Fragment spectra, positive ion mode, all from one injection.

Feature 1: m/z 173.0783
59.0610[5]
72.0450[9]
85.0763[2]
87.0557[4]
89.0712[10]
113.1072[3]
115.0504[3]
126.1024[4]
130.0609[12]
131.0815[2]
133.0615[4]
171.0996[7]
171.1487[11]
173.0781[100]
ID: By mass alone: 131.0815 C5H11N2O2+, 115.0504 C4H7N2O2+. No formula scored well. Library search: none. Retention 20.3 min.

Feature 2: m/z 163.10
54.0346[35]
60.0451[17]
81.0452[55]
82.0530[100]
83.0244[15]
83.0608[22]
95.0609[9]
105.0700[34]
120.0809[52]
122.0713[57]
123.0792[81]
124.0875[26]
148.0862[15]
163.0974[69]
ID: Possibly a dimer of the ion at 82.0530. By mass alone: 120.0809 C8H10N+, 105.0700 C8H9+, 95.0609 C5H7N2+, 83.0608 C4H7N2+, 81.0452 C4H5N2+, 54.0346 C3H4N+. Often a marker: 120.0809 (phenylalanine immonium); isomers are possible. No formula scored well. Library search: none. Retention 20.3 min.

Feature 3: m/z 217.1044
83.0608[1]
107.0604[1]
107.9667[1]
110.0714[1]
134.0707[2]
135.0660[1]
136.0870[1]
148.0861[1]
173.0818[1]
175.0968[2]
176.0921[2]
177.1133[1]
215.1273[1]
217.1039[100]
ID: By mass alone: 136.0870 C7H10N3+, 110.0714 C5H8N3+, 107.0604 C6H7N2+, 83.0608 C4H7N2+. Often a marker: 110.0714 (histidine immonium); isomers are possible. No formula scored well. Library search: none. Retention 20.3 min.

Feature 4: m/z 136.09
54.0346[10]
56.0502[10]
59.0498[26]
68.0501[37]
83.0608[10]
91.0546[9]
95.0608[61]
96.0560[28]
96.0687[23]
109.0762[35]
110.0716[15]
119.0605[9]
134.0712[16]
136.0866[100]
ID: By mass alone: 91.0546 C7H7+. No formula scored well. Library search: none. Retention 20.3 min.

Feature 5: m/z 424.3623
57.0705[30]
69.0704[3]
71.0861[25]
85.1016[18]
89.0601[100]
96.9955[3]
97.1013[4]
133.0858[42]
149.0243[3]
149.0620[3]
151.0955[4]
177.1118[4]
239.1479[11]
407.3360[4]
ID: By mass alone: 89.0601 C4H9O2+, 85.1016 C6H13+, 71.0861 C5H11+, 57.0705 C4H9+. Often a marker: 89.0601 (polyethylene glycol unit); isomers are possible. No formula scored well. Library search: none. Retention 20.3 min.

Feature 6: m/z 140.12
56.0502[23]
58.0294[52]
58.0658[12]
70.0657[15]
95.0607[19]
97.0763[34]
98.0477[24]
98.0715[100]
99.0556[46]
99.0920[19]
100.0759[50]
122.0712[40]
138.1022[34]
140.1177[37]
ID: By mass alone: 99.0920 C5H11N2+, 98.0715 C4H8N3+, 97.0763 C5H9N2+, 95.0607 C5H7N2+, 70.0657 C4H8N+, 58.0658 C3H8N+, 56.0502 C3H6N+. Often a marker: 70.0657 (proline immonium); isomers are possible. No formula scored well. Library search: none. Retention 20.3 min.

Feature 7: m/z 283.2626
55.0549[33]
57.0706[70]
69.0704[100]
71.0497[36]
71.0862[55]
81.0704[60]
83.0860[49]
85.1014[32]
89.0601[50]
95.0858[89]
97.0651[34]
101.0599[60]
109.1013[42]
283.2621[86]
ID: By mass alone: 109.1013 C8H13+, 101.0599 C5H9O2+, 97.0651 C6H9O+, 95.0858 C7H11+, 89.0601 C4H9O2+, 85.1014 C6H13+, 83.0860 C6H11+, 81.0704 C6H9+, 71.0862 C5H11+, 71.0497 C4H7O+, 69.0704 C5H9+, 57.0706 C4H9+, 55.0549 C4H7+. Often a marker: 89.0601 (polyethylene glycol unit); isomers are possible. No formula scored well. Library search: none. Retention 20.3 min.

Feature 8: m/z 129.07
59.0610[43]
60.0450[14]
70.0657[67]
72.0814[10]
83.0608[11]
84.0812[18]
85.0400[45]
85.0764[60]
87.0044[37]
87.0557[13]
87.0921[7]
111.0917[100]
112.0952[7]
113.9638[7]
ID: No formula scored well. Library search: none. Retention 20.3 min.

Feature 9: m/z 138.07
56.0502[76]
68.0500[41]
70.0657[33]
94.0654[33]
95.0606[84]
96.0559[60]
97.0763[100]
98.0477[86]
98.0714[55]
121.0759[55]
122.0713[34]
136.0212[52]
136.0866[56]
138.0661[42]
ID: No formula scored well. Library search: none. Retention 20.4 min.

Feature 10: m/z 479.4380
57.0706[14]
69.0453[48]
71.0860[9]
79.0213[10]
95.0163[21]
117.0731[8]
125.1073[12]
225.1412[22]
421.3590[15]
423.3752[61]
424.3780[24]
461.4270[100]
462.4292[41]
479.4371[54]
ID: By mass alone: 125.1073 C7H13N2+, 71.0860 C5H11+, 69.0453 C3H5N2+, 57.0706 C4H9+. No formula scored well. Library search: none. Retention 20.4 min.

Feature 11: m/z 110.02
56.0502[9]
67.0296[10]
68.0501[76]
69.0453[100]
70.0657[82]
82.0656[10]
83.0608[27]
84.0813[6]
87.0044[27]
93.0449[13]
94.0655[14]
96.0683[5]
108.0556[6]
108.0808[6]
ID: No formula scored well. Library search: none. Retention 20.4 min.

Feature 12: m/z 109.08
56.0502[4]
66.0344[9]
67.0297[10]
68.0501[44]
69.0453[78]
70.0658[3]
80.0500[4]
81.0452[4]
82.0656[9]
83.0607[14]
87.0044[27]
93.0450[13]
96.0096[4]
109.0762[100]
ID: No formula scored well. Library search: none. Retention 20.4 min.

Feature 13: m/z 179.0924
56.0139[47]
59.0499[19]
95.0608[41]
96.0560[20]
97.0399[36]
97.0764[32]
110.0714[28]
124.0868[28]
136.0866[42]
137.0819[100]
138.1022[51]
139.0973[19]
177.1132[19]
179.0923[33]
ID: By mass alone: 136.0866 C7H10N3+, 124.0868 C6H10N3+, 110.0714 C5H8N3+, 97.0764 C5H9N2+, 97.0399 C4H5N2O+, 96.0560 C4H6N3+, 95.0608 C5H7N2+, 59.0499 C3H7O+, 56.0139 C2H2NO+. Often a marker: 110.0714 (histidine immonium); isomers are possible. No formula scored well. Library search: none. Retention 20.4 min.

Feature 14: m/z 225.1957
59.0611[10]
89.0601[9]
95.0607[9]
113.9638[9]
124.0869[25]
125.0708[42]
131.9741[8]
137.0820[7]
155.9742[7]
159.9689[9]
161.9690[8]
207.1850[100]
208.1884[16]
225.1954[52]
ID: By mass alone: 95.0607 C5H7N2+, 59.0611 C2H7N2+. No formula scored well. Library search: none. Retention 20.4 min.

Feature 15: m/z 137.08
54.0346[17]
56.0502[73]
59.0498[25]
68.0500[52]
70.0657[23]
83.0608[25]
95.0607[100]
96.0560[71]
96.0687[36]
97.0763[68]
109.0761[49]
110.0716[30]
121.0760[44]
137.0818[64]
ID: By mass alone: 83.0608 C4H7N2+, 70.0657 C4H8N+, 68.0500 C4H6N+, 59.0498 C3H7O+, 56.0502 C3H6N+, 54.0346 C3H4N+. Often a marker: 70.0657 (proline immonium); isomers are possible. No formula scored well. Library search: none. Retention 20.4 min.

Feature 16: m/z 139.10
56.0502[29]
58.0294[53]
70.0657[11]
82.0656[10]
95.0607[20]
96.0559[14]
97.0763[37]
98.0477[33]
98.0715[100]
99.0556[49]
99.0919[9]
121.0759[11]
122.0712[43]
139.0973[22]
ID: By mass alone: 98.0715 C4H8N3+, 97.0763 C5H9N2+, 96.0559 C4H6N3+, 95.0607 C5H7N2+, 82.0656 C5H8N+, 70.0657 C4H8N+, 56.0502 C3H6N+. No formula scored well. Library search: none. Retention 20.5 min.

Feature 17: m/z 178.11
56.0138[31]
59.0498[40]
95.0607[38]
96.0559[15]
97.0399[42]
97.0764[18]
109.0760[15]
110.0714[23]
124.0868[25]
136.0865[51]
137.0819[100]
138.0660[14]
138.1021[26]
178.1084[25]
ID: By mass alone: 124.0868 C6H10N3+, 110.0714 C5H8N3+, 109.0760 C6H9N2+, 97.0764 C5H9N2+, 96.0559 C4H6N3+, 95.0607 C5H7N2+, 59.0498 C3H7O+. Often a marker: 110.0714 (histidine immonium); isomers are possible. No formula scored well. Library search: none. Retention 20.5 min.

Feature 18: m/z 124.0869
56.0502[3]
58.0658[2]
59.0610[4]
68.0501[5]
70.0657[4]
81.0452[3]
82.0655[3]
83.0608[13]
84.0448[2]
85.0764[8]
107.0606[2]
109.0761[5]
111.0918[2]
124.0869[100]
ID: By mass alone: 109.0761 C6H9N2+, 107.0606 C6H7N2+, 83.0608 C4H7N2+, 82.0655 C5H8N+, 81.0452 C4H5N2+, 70.0657 C4H8N+, 68.0501 C4H6N+, 59.0610 C2H7N2+, 58.0658 C3H8N+, 56.0502 C3H6N+. Often a marker: 70.0657 (proline immonium); isomers are possible. No formula scored well. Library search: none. Retention 20.5 min.

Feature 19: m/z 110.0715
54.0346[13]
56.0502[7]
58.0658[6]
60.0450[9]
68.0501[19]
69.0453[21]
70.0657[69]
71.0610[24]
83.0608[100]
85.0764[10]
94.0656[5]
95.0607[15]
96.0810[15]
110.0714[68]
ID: By mass alone: 95.0607 C5H7N2+, 83.0608 C4H7N2+, 69.0453 C3H5N2+, 68.0501 C4H6N+, 58.0658 C3H8N+, 56.0502 C3H6N+, 54.0346 C3H4N+. No formula scored well. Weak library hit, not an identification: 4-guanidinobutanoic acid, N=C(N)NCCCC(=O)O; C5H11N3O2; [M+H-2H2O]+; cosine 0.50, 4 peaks. Retention 20.5 min.

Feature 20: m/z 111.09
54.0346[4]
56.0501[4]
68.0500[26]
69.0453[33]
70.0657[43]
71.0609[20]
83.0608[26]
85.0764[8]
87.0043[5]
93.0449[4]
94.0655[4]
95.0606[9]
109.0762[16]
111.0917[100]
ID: By mass alone: 109.0762 C6H9N2+, 95.0606 C5H7N2+. No formula scored well. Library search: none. Retention 20.5 min.

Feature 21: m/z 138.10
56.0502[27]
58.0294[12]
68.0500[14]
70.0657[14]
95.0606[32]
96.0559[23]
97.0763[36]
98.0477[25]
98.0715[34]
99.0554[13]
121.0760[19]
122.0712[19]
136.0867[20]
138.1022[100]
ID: By mass alone: 70.0657 C4H8N+, 56.0502 C3H6N+. Often a marker: 70.0657 (proline immonium); isomers are possible. No formula scored well. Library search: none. Retention 20.5 min.

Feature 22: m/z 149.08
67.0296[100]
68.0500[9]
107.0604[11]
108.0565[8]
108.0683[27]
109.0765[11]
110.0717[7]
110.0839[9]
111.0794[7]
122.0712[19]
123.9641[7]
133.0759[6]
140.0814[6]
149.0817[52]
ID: By mass alone: 110.0717 C5H8N3+, 68.0500 C4H6N+, 67.0296 C3H3N2+. No formula scored well. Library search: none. Retention 20.5 min.

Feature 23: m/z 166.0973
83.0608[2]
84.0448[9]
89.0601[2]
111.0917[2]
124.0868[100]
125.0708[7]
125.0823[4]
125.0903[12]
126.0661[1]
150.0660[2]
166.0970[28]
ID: By mass alone: 124.0868 C6H10N3+, 84.0448 C4H6NO+. No formula scored well. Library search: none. Retention 20.5 min.

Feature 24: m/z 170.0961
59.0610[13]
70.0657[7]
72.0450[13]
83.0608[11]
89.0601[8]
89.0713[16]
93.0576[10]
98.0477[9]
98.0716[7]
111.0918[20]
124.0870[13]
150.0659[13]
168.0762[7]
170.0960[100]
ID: By mass alone: 70.0657 C4H8N+. Often a marker: 70.0657 (proline immonium); isomers are possible. No formula scored well. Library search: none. Retention 20.5 min.

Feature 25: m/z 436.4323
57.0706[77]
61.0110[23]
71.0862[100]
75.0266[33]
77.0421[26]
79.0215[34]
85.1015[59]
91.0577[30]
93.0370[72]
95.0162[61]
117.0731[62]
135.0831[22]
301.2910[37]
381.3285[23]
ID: By mass alone: 85.1015 C6H13+, 71.0862 C5H11+, 57.0706 C4H9+. No formula scored well. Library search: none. Retention 20.5 min.

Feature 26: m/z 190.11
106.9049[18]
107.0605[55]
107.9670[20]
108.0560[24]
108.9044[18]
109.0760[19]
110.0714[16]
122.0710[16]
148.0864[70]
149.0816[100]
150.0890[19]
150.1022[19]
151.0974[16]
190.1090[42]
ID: By mass alone: 122.0710 C6H8N3+, 110.0714 C5H8N3+, 109.0760 C6H9N2+, 108.0560 C5H6N3+, 107.0605 C6H7N2+. Often a marker: 110.0714 (histidine immonium); isomers are possible. No formula scored well. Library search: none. Retention 20.5 min.

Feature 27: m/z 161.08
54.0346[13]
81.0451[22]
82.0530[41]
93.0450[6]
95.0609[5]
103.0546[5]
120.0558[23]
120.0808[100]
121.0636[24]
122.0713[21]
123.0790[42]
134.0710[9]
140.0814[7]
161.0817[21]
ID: By mass alone: 134.0710 C7H8N3+, 122.0713 C6H8N3+, 93.0450 C5H5N2+, 81.0451 C4H5N2+, 54.0346 C3H4N+. No formula scored well. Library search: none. Retention 20.5 min.

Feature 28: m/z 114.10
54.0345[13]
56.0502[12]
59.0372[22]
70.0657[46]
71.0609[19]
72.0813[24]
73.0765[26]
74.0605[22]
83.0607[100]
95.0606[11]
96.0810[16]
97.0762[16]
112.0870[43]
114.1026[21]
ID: No formula scored well. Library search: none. Retention 20.5 min.

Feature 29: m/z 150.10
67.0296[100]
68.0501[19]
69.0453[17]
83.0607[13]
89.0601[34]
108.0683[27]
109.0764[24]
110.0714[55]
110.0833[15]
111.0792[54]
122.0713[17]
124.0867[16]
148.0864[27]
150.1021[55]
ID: By mass alone: 89.0601 C4H9O2+, 83.0607 C4H7N2+, 69.0453 C3H5N2+, 68.0501 C4H6N+. Often a marker: 89.0601 (polyethylene glycol unit); isomers are possible. No formula scored well. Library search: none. Retention 20.6 min.

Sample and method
Sample origin: Streptomyces griseoflavus
Instrument: Q Exactive
Preparation in this study: LC-purified hormaomycin analysed on a Q Exactive mass spectrometer.
Strain: W384
Run type: standard
Method: Q Exactive
Material: hormaomycin (LC purified)
Study: hormaomycin (Streptomyces griseoflavus W384)
